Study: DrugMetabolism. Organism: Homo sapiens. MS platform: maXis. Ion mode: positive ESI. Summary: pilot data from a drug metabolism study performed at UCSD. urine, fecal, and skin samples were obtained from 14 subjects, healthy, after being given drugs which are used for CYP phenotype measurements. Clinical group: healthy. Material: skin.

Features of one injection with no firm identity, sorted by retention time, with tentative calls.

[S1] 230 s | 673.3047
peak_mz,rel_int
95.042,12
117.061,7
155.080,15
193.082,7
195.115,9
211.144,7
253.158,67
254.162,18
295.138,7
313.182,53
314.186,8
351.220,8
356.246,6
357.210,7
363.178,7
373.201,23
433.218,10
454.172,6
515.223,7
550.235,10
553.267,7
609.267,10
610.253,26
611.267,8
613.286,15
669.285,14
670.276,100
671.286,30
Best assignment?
Precursor loses C2H4O2 to 613.286. Tentative composition C32H49O15+. This ion alone may not settle the call.

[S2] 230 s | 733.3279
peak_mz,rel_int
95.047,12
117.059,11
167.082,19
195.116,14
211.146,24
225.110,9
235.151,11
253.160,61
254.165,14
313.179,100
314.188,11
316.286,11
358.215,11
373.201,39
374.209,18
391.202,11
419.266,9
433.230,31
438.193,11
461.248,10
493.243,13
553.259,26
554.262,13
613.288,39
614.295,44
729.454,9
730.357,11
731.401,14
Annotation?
Precursor loses C6H12O6 to 553.259. Tentative composition C34H53O17+. This ion alone may not settle the call.

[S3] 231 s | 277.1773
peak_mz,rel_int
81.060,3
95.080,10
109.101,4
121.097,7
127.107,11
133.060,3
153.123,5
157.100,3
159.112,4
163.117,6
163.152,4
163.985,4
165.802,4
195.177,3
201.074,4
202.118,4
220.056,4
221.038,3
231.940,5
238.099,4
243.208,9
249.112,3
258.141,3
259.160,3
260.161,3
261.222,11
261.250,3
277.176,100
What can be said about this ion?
Tentative composition C15H26NaO3+. This scan alone may not settle the call.

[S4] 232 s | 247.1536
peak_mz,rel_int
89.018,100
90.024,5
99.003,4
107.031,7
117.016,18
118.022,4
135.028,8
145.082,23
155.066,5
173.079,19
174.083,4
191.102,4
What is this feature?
Tentative composition C12H23O5+. This scan alone may not settle the call. Some main peaks are unassigned, so the spectrum may be mixed.

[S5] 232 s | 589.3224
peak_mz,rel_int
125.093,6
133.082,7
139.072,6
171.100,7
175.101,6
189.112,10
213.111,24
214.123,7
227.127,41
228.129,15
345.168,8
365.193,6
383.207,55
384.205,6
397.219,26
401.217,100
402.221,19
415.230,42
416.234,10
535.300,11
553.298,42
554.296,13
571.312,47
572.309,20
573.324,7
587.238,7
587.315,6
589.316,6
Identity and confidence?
Precursor loses H2O to 571.312, 2 H2O to 553.298. Tentative composition C29H49O12+.

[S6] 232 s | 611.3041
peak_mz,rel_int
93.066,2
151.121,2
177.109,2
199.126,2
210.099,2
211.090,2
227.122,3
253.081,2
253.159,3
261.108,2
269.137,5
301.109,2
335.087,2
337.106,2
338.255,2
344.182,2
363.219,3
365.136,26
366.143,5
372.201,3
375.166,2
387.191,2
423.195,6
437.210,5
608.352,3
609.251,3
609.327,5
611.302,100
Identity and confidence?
Composition C29H48NaO12+; not identified further. This ion alone may not settle the call.

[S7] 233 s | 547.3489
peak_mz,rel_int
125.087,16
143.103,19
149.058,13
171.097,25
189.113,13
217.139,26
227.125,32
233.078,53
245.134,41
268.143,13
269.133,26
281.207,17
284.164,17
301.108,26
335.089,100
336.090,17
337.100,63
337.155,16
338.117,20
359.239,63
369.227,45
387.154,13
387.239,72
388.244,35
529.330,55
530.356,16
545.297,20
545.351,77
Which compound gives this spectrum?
Tentative composition C28H51O10+. This scan alone may not settle the call.

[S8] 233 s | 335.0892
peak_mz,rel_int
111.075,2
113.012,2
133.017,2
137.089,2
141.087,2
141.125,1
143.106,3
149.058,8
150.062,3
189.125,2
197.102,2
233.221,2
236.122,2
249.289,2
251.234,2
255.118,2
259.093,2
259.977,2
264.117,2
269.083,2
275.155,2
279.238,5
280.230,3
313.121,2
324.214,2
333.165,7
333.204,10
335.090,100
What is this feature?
Tentative composition C18H16NaO5+. This ion alone may not settle the call.

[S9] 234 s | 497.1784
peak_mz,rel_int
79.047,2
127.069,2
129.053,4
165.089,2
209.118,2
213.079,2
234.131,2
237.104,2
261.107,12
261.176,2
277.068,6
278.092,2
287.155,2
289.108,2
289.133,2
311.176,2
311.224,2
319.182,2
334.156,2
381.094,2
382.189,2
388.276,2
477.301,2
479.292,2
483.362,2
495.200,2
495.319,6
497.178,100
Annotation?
Composition C25H30NaO9+; not identified further. This scan alone may not settle the call.

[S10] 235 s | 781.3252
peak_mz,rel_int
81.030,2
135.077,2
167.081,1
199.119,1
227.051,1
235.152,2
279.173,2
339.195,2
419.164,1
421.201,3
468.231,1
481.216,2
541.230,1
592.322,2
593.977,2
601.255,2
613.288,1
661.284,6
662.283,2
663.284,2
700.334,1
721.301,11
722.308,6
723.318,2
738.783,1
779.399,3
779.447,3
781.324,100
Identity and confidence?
Precursor loses C2H4O2 to 721.301, C6H12O6 to 601.255. Tentative composition C36H54NaO17+.

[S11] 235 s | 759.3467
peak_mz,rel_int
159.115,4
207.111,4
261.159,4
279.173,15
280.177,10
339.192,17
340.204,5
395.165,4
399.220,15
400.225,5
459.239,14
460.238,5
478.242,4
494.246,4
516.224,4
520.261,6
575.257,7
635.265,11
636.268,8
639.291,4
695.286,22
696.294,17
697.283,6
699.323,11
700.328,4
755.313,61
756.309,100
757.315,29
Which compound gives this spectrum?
Precursor loses C2H4O2 to 699.323. Tentative composition C36H55O17+. This ion alone may not settle the call. Some main peaks are unassigned, so the spectrum may be mixed.

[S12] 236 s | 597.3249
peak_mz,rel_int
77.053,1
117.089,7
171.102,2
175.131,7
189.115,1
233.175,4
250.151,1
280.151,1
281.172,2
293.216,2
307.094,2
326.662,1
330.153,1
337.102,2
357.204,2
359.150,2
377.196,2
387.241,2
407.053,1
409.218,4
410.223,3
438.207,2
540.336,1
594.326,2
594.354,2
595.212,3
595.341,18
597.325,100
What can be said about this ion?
Composition C29H50NaO11+; not identified further. This scan alone may not settle the call.

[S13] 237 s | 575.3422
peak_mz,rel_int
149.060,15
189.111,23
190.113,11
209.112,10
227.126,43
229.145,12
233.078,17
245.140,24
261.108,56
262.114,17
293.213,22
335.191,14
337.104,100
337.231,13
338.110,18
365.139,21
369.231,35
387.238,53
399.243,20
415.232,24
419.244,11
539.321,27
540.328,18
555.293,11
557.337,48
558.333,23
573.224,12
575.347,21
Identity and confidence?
Precursor loses 2 H2O to 539.321. Tentative composition C29H51O11+. This scan alone may not settle the call.

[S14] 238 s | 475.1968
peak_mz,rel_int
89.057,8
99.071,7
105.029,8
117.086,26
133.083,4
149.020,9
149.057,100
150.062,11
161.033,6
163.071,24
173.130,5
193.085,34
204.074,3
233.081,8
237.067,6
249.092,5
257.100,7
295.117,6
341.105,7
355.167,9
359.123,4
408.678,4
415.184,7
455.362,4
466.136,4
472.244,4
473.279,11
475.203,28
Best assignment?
Tentative composition C25H31O9+. This scan alone may not settle the call. Some main peaks are unassigned, so the spectrum may be mixed.

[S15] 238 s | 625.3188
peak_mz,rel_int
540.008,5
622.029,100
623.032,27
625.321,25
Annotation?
Tentative composition C30H50NaO12+. This ion alone may not settle the call. Some main peaks are unassigned, so the spectrum may be mixed.

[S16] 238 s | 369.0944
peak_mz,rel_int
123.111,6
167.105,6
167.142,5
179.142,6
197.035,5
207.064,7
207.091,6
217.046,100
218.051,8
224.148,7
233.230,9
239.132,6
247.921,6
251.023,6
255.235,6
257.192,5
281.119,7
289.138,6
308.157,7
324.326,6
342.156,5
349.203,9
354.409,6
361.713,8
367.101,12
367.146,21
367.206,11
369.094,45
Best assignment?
Tentative composition C18H18NaO7+. This scan alone may not settle the call.

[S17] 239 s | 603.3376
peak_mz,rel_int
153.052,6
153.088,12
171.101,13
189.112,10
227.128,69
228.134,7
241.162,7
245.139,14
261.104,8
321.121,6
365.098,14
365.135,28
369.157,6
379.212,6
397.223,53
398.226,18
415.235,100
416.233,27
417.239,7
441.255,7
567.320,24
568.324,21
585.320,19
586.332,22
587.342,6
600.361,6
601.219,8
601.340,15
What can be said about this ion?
Tentative composition C30H51O12+.

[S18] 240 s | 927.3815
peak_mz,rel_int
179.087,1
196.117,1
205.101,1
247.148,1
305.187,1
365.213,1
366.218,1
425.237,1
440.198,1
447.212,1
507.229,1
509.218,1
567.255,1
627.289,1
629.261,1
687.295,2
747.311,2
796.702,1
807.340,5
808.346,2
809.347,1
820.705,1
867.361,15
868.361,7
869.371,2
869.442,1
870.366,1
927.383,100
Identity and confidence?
Precursor loses C2H4O2 to 867.361, C6H12O6 to 747.311. Formula: undetermined. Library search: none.

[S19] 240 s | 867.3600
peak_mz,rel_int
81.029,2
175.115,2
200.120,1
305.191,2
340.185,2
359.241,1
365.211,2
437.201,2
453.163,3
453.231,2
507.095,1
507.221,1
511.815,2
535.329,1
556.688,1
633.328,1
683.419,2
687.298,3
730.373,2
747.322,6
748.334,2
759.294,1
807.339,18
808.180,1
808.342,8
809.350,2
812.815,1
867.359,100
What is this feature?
Precursor loses C2H4O2 to 807.339, C6H12O6 to 687.298. Formula: undetermined. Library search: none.
